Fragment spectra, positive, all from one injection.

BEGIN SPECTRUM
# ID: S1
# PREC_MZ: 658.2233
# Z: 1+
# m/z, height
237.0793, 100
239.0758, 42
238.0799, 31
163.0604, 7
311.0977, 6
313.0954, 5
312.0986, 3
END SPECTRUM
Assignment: Tentative formulas, best first: C40H36NO6S+ (100% of fragment height). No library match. It comes off at 987 s.

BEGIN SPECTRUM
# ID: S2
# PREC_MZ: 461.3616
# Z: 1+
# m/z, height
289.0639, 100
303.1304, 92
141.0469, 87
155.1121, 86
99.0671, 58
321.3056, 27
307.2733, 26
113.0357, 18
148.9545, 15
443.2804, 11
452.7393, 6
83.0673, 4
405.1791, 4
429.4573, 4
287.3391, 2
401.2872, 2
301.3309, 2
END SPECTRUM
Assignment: Tentative composition C29H49O4+. This scan alone may not settle the call. Some main peaks are unassigned, so the spectrum may be mixed. It comes off at 990 s.

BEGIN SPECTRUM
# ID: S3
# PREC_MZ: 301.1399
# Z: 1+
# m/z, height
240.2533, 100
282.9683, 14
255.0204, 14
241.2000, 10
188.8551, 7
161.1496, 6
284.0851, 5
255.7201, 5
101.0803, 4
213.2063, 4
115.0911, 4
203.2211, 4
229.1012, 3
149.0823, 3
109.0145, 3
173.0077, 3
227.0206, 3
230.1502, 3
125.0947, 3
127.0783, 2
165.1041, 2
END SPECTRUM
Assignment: Tentative composition C16H22NaO4+. This scan alone may not settle the call. It comes off at 993 s.

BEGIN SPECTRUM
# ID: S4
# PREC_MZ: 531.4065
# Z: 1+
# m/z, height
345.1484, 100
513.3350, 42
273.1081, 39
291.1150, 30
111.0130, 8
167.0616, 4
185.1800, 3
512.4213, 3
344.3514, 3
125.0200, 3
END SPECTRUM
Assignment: Tentative composition C30H59O5S+. This scan alone may not settle the call. Some main peaks are unassigned, so the spectrum may be mixed. It comes off at 994 s.

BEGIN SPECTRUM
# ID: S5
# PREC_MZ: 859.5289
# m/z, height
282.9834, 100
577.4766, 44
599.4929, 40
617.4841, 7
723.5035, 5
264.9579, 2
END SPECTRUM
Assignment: Tentative composition C45H80O13P+. (p = 0.58). It comes off at 1003 s.
Peak assignments: m/z 723.5035 C41H71O10+ loss of C4H9O3P | m/z 282.9834 C7H8O10P+

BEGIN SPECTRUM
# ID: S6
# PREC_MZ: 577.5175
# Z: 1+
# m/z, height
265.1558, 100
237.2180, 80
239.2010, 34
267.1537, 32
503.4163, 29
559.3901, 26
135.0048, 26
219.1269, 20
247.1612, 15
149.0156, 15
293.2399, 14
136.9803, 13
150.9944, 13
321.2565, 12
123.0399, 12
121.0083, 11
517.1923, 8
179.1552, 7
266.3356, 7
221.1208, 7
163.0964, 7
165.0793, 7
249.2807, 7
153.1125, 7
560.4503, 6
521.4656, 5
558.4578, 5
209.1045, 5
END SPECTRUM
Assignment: Ion formula C37H69O4+; adduct and structure open. This scan alone may not settle the call. Some main peaks are unassigned, so the spectrum may be mixed. It comes off at 1009 s.

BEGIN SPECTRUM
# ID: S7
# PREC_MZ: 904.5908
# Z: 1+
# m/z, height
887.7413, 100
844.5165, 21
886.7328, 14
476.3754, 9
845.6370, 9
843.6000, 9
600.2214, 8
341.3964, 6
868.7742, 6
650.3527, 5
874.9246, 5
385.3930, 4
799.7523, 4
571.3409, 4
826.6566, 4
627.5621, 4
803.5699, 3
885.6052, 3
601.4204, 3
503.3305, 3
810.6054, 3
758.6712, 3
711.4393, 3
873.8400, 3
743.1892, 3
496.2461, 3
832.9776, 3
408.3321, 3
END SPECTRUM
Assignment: Tentative composition C47H87NO13P+. This scan alone may not settle the call. Some main peaks are unassigned, so the spectrum may be mixed. It comes off at 1016 s.

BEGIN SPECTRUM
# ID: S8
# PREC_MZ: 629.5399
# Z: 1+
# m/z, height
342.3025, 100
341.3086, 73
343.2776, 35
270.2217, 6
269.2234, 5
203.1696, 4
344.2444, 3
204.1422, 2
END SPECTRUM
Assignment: Tentative composition C41H71O4+. What was isolated is the M+2 isotope of that ion. It comes off at 1020 s.

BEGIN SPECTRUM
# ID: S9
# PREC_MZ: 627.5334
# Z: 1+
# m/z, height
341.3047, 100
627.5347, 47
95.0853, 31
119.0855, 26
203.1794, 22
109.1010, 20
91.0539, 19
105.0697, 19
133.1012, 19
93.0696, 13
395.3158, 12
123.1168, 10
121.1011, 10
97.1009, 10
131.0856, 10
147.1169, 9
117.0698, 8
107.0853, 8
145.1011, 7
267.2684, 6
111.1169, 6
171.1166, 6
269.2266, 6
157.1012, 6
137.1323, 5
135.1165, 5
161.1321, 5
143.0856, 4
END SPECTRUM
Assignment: Tentative composition C41H71O4+. It comes off at 1022 s.
Peak assignments: m/z 627.5347 C41H71O4+ precursor | m/z 395.3158 C24H43O4+ | m/z 341.3047 C21H41O3+ | m/z 269.2266 C20H29+ | m/z 267.2684 C18H35O+ | m/z 203.1794 C15H23+ | m/z 171.1166 C13H15+ | m/z 161.1321 C12H17+ | m/z 157.1012 C12H13+ | m/z 147.1169 C11H15+ | m/z 145.1011 C11H13+ | m/z 143.0856 C11H11+ | m/z 137.1323 C10H17+ | m/z 135.1165 C10H15+ | m/z 133.1012 C10H13+ | m/z 131.0856 C10H11+ | m/z 123.1168 C9H15+ | m/z 121.1011 C9H13+ | m/z 119.0855 C9H11+ | m/z 117.0698 C9H9+ | m/z 111.1169 C8H15+ | m/z 109.1010 C8H13+ | m/z 107.0853 C8H11+ | m/z 105.0697 C8H9+ | m/z 97.1009 C7H13+ | m/z 95.0853 C7H11+ | m/z 93.0696 C7H9+ | m/z 91.0539 C7H7+

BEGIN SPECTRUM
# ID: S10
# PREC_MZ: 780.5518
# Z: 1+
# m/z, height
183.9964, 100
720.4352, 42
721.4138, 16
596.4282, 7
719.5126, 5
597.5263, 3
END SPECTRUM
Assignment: Tentative composition C44H79NO8P+. It comes off at 1028 s.

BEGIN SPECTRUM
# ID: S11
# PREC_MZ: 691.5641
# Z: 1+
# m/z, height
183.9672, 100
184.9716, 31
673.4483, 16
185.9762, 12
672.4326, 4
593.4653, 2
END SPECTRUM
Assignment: Likely inorganic or metal-containing ion. (p = 0.65). It comes off at 1030 s.

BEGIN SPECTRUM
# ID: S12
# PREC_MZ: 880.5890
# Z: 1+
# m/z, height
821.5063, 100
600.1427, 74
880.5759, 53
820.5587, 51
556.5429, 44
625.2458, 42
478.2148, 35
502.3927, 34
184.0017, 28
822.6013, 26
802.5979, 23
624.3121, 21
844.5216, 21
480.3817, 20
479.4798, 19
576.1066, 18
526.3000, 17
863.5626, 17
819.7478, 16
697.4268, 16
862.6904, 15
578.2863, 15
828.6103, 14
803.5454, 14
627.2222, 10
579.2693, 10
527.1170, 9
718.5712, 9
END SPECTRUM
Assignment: Tentative composition C45H87NO13P+. This scan alone may not settle the call. It comes off at 1034 s.

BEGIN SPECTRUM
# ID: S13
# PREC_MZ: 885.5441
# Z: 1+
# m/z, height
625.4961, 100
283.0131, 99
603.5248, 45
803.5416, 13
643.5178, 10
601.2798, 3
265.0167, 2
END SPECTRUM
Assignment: Likely formula C45H83O13P ([M+Na]+, ion C45H83NaO13P+). Likely class: Glycerophospholipids. (p = 0.81). It comes off at 1034 s.

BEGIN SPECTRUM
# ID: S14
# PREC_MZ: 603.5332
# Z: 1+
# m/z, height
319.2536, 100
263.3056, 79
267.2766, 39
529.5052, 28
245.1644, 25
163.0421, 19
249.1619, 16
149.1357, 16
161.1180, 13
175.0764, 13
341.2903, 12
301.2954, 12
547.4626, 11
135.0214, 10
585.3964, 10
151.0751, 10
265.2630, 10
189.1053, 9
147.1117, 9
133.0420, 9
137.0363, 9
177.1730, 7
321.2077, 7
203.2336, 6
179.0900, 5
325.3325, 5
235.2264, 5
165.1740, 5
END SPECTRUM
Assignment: Tentative composition C39H71O4+. This scan alone may not settle the call. Some main peaks are unassigned, so the spectrum may be mixed. It comes off at 1039 s.

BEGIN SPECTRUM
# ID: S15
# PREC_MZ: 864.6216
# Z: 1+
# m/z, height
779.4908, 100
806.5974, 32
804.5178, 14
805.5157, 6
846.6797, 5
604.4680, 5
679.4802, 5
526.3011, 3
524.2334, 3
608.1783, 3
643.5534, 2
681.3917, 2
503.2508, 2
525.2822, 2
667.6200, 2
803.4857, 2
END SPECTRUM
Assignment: Tentative composition C46H90NO11S+. This scan alone may not settle the call. Some main peaks are unassigned, so the spectrum may be mixed. It comes off at 1041 s.

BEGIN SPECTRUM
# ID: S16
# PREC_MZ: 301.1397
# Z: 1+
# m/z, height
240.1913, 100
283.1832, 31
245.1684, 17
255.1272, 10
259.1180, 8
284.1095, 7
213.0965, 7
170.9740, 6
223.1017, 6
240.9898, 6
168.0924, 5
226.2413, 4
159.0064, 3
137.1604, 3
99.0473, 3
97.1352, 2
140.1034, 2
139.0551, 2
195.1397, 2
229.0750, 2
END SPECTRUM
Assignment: Ion formula C16H22NaO4+; adduct and structure open. This ion alone may not settle the call. It comes off at 1045 s.

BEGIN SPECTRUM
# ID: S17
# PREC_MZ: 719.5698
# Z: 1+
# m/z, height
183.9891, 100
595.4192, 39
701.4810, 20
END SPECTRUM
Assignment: Tentative composition C39H80N2O7P+. This scan alone may not settle the call. It comes off at 1050 s.

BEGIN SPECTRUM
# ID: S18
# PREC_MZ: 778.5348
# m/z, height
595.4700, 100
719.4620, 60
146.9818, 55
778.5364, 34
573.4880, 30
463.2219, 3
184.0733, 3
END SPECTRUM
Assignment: Tentative composition C42H78NNaO8P+. Likely class: Glycerophospholipids. (p = 0.51). It comes off at 1052 s.
Peak assignments: m/z 778.5364 C42H78NNaO8P+ precursor | m/z 719.4620 C39H69NaO8P+ loss of C3H9N | m/z 573.4880 C37H65O4+ | m/z 146.9818 C2H5NaO4P+

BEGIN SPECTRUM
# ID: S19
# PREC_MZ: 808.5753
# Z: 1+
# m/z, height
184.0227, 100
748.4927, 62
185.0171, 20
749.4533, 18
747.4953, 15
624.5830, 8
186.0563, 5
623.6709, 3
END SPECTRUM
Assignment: Tentative composition C46H81NO8P+. What was isolated is the M+2 isotope of that ion. It comes off at 1056 s.

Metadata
Acquired on: LTQ Velos ETD
Sample: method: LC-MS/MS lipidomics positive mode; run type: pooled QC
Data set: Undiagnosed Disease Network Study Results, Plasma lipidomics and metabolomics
